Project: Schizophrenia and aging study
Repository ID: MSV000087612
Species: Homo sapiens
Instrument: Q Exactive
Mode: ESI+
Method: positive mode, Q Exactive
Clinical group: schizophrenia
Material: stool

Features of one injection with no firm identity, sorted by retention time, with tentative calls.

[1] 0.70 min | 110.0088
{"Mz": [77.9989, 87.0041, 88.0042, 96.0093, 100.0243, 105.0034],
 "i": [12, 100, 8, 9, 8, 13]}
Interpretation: Probably not a sample metabolite as such: magnesium adduct ion, MgC3H4NO2+. (p = 0.94)

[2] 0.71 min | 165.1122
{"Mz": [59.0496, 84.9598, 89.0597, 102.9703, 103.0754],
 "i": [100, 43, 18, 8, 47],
 "assignment": ["C3H7O+", "", "C4H9O2+", "", "C5H11O2+ from *CCOCCOC"]}
Interpretation: Likely Triethylene glycol monomethyl ether, COCCOCCOCCO (C7H16O4, [M+H]+). Class: Organooxygen compounds. (p = 0.71).
Structure candidates for C7H16O4 [M+H]+, most likely first: Triethylene glycol monomethyl ether, COCCOCCOCCO, p=0.71; not listed, p=0.29

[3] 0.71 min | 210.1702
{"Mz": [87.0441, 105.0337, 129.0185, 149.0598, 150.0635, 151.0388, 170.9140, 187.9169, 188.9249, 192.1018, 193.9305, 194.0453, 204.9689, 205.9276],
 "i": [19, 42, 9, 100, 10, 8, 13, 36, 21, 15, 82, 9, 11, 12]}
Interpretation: Best ion formula, uncertain: C9H24NO4+. This spectrum alone may not be enough to confirm it. Some main peaks are unassigned, so the spectrum may be mixed.

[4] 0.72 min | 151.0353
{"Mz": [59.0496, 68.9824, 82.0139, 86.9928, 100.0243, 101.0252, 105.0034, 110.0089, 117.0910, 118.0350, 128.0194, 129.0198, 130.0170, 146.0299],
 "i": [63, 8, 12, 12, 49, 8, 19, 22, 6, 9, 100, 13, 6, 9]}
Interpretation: Probably not a sample metabolite as such: magnesium adduct ion, MgC5H7N2O2+. This scan alone may not settle the call. (p = 0.77)

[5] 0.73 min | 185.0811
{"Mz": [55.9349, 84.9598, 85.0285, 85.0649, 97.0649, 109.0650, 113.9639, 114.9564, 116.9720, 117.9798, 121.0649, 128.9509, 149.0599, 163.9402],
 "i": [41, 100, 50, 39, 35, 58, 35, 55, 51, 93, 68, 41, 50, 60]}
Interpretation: Best ion formula, uncertain: C9H13O4+. Some main peaks are unassigned, so the spectrum may be mixed.

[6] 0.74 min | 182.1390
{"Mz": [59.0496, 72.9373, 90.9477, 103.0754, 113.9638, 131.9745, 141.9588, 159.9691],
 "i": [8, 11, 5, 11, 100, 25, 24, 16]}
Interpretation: Likely formula C7H16O4 ([M+NH4]+, ion C7H20NO4+). Some main peaks are unassigned, so the spectrum may be mixed.

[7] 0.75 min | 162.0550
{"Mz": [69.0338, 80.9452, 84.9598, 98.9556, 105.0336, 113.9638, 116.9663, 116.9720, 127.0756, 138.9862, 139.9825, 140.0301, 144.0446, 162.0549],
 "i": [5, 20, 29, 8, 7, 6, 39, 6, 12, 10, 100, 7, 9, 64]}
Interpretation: Probably not a sample metabolite as such: magnesium adduct ion, MgC3H12N3OS+. (p = 0.56)

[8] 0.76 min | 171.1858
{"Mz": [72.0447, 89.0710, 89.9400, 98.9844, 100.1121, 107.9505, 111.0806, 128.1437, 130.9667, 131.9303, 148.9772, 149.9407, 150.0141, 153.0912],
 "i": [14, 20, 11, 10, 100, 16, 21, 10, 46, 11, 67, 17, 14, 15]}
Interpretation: Best ion formula, uncertain: C10H23N2+. This scan alone may not settle the call. Some main peaks are unassigned, so the spectrum may be mixed.

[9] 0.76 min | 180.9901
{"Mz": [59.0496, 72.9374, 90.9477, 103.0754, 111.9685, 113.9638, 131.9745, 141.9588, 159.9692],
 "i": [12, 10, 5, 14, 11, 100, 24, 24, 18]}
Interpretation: Reads as inorganic or metal-containing ion. (p = 0.80)

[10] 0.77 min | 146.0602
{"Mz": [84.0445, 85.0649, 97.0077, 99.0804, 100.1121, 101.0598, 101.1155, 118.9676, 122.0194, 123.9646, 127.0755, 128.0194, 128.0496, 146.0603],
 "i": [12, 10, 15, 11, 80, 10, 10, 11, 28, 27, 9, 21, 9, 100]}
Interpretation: Best ion formula, uncertain: C9H8NO+. Some main peaks are unassigned, so the spectrum may be mixed.

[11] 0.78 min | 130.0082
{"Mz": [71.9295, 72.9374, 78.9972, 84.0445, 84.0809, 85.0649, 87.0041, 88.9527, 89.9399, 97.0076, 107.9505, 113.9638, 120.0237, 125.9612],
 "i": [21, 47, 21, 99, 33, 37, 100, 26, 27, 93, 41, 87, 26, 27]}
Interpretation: Unknown.

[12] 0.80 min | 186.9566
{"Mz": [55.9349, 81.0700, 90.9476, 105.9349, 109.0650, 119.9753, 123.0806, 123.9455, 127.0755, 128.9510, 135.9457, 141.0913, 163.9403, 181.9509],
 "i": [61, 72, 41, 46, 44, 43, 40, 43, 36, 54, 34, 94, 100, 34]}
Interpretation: Reads as inorganic or metal-containing ion. (p = 0.80)

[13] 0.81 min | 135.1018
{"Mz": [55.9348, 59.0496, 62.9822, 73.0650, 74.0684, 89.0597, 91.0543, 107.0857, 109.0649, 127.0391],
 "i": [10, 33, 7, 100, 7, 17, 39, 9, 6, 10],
 "assignment": ["", "C3H7O+", "", "C4H9O+ from *CCOCC", "", "C4H9O2+", "", "", "", ""]}
Interpretation: Likely 2-(2-Ethoxyethoxy)ethanol, CCOCCOCCO (C6H14O3, [M+H]+). This scan alone may not settle the call. (p = 0.77).
Structure candidates for C6H14O3 [M+H]+, most likely first: 2-(2-Ethoxyethoxy)ethanol, CCOCCOCCO, p=0.77; not listed, p=0.23

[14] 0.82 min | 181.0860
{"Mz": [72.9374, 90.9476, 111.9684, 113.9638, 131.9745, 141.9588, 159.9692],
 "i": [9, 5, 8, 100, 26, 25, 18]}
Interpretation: Best ion formula, uncertain: C10H13O3+. Some main peaks are unassigned, so the spectrum may be mixed.

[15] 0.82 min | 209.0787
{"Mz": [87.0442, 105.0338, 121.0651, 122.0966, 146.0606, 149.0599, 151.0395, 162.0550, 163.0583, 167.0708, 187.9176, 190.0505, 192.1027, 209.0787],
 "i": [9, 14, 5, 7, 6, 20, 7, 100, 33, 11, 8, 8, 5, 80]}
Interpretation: Best ion formula, uncertain: C9H14NaO4+. Another ion of the same compound would help confirm this.

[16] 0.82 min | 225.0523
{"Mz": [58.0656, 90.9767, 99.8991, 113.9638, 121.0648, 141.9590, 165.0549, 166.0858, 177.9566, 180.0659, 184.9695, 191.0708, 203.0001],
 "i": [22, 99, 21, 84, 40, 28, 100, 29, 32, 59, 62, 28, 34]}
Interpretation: Best ion formula, uncertain: C9H14KO4+. Another ion of the same compound would help confirm this.

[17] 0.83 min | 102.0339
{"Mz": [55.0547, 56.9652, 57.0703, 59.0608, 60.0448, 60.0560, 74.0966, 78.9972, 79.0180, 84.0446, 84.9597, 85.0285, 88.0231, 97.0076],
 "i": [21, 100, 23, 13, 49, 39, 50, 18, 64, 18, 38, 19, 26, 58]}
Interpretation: No annotation.

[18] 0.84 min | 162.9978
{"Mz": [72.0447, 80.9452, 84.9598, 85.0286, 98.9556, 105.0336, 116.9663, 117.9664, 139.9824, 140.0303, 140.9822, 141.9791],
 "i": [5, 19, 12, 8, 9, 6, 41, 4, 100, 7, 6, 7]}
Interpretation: Reads as inorganic or metal-containing ion. (p = 0.80)

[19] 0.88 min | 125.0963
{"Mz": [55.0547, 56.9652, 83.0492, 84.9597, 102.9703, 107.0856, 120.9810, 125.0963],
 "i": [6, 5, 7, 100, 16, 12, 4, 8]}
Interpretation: Likely formula C8H12O ([M+H]+, ion C8H13O+). Some main peaks are unassigned, so the spectrum may be mixed.

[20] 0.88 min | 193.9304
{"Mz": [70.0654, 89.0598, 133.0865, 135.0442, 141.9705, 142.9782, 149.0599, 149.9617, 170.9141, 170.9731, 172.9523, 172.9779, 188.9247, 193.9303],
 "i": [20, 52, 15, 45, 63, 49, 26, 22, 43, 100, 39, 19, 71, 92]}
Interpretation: Reads as inorganic or metal-containing ion. (p = 0.80)

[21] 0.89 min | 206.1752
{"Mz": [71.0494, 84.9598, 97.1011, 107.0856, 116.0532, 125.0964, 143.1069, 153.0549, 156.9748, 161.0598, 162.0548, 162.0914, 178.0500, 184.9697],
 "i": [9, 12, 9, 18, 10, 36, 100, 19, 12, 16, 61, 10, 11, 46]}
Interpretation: Likely formula C10H20O3 ([M+NH4]+, ion C10H24NO3+). Some main peaks are unassigned, so the spectrum may be mixed.

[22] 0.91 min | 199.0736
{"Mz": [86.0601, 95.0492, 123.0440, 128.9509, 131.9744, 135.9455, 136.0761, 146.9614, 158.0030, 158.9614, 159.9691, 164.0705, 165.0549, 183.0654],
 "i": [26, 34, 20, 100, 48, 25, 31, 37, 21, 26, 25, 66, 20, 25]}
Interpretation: Probably not a sample metabolite as such: calcium adduct ion, CaC5H16N2O2Na+. (p = 0.73)

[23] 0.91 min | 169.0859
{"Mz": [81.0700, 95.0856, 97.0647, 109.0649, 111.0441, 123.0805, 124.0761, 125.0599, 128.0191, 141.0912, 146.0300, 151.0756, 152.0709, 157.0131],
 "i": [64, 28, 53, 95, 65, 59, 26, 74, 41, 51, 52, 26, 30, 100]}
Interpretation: Precursor loses CO to 141.0912, CH2O2 to 123.0805, C2H4O2 to 109.0649, C2H2O3 to 95.0856. By mass alone: 151.0756 C9H11O2+, 141.0912 C8H13O2+, 125.0599 C7H9O2+, 124.0761 C7H10NO+, 123.0805 C8H11O+, 111.0441 C6H7O2+, 109.0649 C7H9O+, 97.0647 C6H9O+, 95.0856 C7H11+, 81.0700 C6H9+.

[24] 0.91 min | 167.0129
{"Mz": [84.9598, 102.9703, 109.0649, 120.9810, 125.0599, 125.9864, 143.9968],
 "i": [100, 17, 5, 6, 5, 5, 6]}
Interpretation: Reads as inorganic or metal-containing ion. (p = 0.80)

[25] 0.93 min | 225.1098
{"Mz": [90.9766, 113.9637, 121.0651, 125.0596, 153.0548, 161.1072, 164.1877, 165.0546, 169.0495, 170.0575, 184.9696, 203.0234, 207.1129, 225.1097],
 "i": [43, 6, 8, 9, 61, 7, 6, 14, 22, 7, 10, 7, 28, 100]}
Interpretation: Best ion formula, uncertain: C10H18NaO4+. This scan alone may not settle the call.

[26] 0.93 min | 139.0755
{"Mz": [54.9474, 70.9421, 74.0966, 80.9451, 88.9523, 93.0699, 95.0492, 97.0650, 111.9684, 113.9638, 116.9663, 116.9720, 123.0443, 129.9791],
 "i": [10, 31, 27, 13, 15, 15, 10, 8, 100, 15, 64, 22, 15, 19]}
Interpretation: The ion is C8H11O2+. This scan alone may not settle the call. Some main peaks are unassigned, so the spectrum may be mixed.

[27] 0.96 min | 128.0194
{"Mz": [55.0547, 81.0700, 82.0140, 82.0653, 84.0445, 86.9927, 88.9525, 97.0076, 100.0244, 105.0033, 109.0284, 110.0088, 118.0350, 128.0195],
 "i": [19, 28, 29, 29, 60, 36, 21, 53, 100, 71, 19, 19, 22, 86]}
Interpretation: Probably not a sample metabolite as such: magnesium adduct ion, MgC3H6NO3+. (p = 0.79)

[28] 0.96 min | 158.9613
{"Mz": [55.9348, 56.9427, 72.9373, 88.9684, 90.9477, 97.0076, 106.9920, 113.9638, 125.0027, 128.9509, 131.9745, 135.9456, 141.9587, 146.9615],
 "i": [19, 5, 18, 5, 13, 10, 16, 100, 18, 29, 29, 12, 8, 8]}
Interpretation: Reads as inorganic or metal-containing ion. (p = 0.80)

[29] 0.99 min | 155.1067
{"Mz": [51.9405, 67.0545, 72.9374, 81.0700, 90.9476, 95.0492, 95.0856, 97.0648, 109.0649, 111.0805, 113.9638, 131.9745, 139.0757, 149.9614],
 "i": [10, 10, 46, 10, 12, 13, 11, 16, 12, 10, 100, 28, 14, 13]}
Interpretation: Likely formula C9H14O2 ([M+H]+, ion C9H15O2+). Some main peaks are unassigned, so the spectrum may be mixed.
